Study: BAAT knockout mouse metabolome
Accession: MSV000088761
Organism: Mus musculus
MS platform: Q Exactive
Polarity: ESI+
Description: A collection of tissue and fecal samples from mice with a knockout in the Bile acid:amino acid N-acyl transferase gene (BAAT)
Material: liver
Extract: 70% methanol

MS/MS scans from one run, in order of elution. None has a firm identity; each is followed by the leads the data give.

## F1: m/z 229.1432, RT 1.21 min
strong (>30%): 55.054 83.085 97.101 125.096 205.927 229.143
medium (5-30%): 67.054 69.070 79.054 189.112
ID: Neutral losses: C5H8O4 to 97.101, C6H10O4 to 83.085. Fragments with one fitting formula: 125.096 C8H13O+, 97.101 C7H13+, 83.085 C6H11+, 79.054 C6H7+, 69.070 C5H9+, 67.054 C5H7+, 55.054 C4H7+. No formula scored well. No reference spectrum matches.

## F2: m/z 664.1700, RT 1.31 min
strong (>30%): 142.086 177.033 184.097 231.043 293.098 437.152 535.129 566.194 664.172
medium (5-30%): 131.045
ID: Neutral losses: H3PO4 to 566.194, C5H7NO3 to 535.129. Fragments with one fitting formula: 142.086 C7H12NO2+. No formula scored well. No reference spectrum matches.

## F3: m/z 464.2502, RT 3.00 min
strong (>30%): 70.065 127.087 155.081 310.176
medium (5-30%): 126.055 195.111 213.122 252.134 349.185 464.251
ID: Likely NCC(=O)N1CCCC1C(=O)N1CCCC1C(=O)N1CCCC1C(=O)N1CCCC1C(=O)O or a close isomer (C22H33N5O6, [M+H]+). Class: Polypeptides. Estimated probability 0.74.
Candidates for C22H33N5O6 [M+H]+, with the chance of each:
  NCC(=O)N1CCCC1C(=O)N1CCCC1C(=O)N1CCCC1C(=O)N1CCCC1C(=O)O: 74%
  none of these: 26%
Peak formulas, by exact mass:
  464.251 C22H34N5O6+ precursor
  310.176 C15H24N3O4+
  252.134 C12H18N3O3+
  213.122 C10H17N2O3+
  155.081 C7H11N2O2+
  127.087 C6H11N2O+
  126.055 C6H8NO2+
  70.065 C4H8N+

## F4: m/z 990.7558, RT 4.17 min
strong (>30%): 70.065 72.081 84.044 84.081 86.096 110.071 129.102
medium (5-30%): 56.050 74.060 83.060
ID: Fragments with one fitting formula: 110.071 C5H8N3+, 86.096 C5H12N+, 84.081 C5H10N+, 84.044 C4H6NO+, 83.060 C4H7N2+, 74.060 C3H8NO+, 72.081 C4H10N+, 70.065 C4H8N+, 56.050 C3H6N+. Often a marker: 110.071 (histidine immonium), 86.096 (leucine or isoleucine immonium), 84.081 (lysine or pipecolate immonium); isomers are possible. No formula scored well. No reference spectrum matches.

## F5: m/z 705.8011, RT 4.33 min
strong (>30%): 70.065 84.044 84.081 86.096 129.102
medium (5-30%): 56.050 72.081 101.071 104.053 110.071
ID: Fragments with one fitting formula: 110.071 C5H8N3+, 101.071 C4H9N2O+, 86.096 C5H12N+, 84.081 C5H10N+, 84.044 C4H6NO+, 72.081 C4H10N+, 70.065 C4H8N+, 56.050 C3H6N+. Often a marker: 110.071 (histidine immonium), 86.096 (leucine or isoleucine immonium), 84.081 (lysine or pipecolate immonium); isomers are possible. No formula scored well. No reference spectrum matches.

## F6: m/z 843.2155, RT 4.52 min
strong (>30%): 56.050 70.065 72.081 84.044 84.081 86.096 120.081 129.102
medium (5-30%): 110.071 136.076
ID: Fragments with one fitting formula: 110.071 C5H8N3+, 86.096 C5H12N+, 84.081 C5H10N+, 84.044 C4H6NO+, 72.081 C4H10N+, 70.065 C4H8N+, 56.050 C3H6N+. Often a marker: 110.071 (histidine immonium), 86.096 (leucine or isoleucine immonium), 84.081 (lysine or pipecolate immonium); isomers are possible. No formula scored well. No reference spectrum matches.

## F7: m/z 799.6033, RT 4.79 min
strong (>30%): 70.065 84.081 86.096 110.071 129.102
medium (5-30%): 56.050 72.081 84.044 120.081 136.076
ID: Fragments with one fitting formula: 110.071 C5H8N3+, 86.096 C5H12N+, 84.081 C5H10N+, 84.044 C4H6NO+, 72.081 C4H10N+, 70.065 C4H8N+, 56.050 C3H6N+. Often a marker: 110.071 (histidine immonium), 86.096 (leucine or isoleucine immonium), 84.081 (lysine or pipecolate immonium); isomers are possible. No formula scored well. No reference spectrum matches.

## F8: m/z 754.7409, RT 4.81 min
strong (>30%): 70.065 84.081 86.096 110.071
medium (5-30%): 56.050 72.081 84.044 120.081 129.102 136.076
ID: Fragments with one fitting formula: 86.096 C5H12N+, 84.081 C5H10N+, 84.044 C4H6NO+, 72.081 C4H10N+, 70.065 C4H8N+, 56.050 C3H6N+. Often a marker: 86.096 (leucine or isoleucine immonium), 84.081 (lysine or pipecolate immonium), 84.044 (glutamate or glutamine fragment); isomers are possible. Ranked ion formulas (unconfirmed): C51H96NO2+, score 0.61. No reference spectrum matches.
